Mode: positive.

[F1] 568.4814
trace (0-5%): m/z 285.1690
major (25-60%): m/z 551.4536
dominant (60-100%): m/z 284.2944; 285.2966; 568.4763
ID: Ion formula probably C30H66NO8+. tR 206 s.
Assigned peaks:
  568.4763: C30H66NO8+ precursor
  551.4536: C30H63O8+
  285.1690: C15H25O5+
  284.2944: C18H38NO+

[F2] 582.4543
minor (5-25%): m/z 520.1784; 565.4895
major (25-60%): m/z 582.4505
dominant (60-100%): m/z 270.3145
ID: Tentative formulas, best first: C37H60NO4+ (score 0.19, explains 54%). tR 206 s.

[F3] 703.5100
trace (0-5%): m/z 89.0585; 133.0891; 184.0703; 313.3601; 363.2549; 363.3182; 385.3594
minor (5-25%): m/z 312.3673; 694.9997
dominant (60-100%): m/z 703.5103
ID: Fragments with one fitting formula: 89.0585 C4H9O2+. tR 207 s.

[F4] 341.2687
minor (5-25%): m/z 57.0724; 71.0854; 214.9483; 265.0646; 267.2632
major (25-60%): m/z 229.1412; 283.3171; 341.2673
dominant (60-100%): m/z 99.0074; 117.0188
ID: Fragments with one fitting formula: 99.0074 C4H3O3+, 71.0854 C5H11+. tR 207 s.

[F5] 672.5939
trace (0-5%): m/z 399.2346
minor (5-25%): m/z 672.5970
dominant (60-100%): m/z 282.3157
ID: Tentative formulas, best first: C43H78NO4+ (score 0.24, explains 44%). tR 209 s.

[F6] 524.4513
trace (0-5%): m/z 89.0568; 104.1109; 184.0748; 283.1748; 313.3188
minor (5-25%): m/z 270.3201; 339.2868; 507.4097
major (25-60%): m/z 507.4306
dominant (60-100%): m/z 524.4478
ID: Ion formula probably C28H62NO7+. A better scan would help confirm this. tR 213 s.

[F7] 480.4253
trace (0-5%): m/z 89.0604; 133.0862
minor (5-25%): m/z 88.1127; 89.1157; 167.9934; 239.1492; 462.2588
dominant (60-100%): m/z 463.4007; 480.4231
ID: Ion formula probably C26H58NO6+. tR 215 s.
Assigned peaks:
  480.4231: C26H58NO6+ precursor
  463.4007: C26H55O6+
  239.1492: C10H23O6+

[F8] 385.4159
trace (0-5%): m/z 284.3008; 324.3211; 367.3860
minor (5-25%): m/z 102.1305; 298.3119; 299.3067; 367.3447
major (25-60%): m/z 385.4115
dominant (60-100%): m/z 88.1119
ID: Tentative formulas, best first: C24H53N2O+ (score 0.47, explains 47%). Fragments with one fitting formula: 88.1119 C5H14N+. tR 218 s.

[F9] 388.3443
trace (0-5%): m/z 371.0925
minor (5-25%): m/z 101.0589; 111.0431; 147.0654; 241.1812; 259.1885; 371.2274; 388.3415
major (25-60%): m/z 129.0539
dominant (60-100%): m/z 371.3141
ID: Likely Di(2-ethylhexyl) adipate, CCCCC(CC)COC(=O)CCCCC(=O)OCC(CC)CCCC (C22H42O4, [M+NH4]+). Class: Fatty Acyls. tR 219 s.
Assigned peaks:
  388.3415: C22H46NO4+ precursor
  371.3141: C22H43O4+
  259.1885: C14H27O4+ (*OC(=O)CCCCC(=O)OCC(CC)CCCC)
  147.0654: C6H11O4+
  129.0539: C6H9O3+
  111.0431: C6H7O2+
  101.0589: C5H9O2+
Chance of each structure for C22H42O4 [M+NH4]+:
  Di(2-ethylhexyl) adipate, CCCCC(CC)COC(=O)CCCCC(=O)OCC(CC)CCCC (85%)
  Dioctyl adipate, CCCCCCCCOC(=O)CCCCC(=O)OCCCCCCCC (7%)
  not listed (8%)

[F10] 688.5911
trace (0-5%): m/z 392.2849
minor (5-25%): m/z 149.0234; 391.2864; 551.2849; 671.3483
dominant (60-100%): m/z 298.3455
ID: Tentative formulas, best first: C43H78NO5+ (score 0.35, explains 49%). tR 219 s.

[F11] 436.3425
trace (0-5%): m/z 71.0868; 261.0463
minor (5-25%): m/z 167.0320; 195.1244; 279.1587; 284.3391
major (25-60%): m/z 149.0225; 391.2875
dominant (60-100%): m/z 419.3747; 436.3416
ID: The ion is C26H46NO4+. A better scan would help confirm this. tR 220 s.

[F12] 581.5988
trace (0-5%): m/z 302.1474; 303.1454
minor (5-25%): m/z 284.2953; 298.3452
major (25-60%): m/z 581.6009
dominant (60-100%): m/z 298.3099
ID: Tentative formulas, best first: C37H77N2O2+ (score 0.42, explains 74%). tR 221 s.

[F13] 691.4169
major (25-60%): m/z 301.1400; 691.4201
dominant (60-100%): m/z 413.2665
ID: Ion formula probably C40H60NaO8+. A better scan would help confirm this. tR 221 s.
Assigned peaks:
  691.4201: C40H60NaO8+ precursor
  301.1400: C16H22NaO4+

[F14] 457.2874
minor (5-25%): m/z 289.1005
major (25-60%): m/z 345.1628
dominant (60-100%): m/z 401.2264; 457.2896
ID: Ion C28H42O3P+, likely [M+H]+ of C28H41O3P; structure open. tR 225 s.
Assigned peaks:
  457.2896: C28H42O3P+ precursor
  401.2264: C24H34O3P+
  345.1628: C20H26O3P+
  289.1005: C16H18O3P+
Chance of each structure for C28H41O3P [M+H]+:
  CC(C)(C)c1cc(C(C)(C)C)c2op(O)oc3c(C(C)(C)C)cc(C(C)(C)C)cc3c2c1 (27%)
  not listed (73%)

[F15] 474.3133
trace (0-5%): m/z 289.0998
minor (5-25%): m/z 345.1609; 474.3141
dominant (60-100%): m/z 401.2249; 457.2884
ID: Ion formula probably C28H45NO3P+. Another ion of the same compound would help confirm this. tR 225 s.
Assigned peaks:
  474.3141: C28H45NO3P+ precursor
  457.2884: C28H42O3P+
  401.2249: C24H34O3P+
  345.1609: C20H26O3P+
  289.0998: C16H18O3P+

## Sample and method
Organism: Mus musculus
Material: dorsal root ganglia
Time: 16 weeks of age
Strain: C57BL/6
Treatment: high-fat diet
Study: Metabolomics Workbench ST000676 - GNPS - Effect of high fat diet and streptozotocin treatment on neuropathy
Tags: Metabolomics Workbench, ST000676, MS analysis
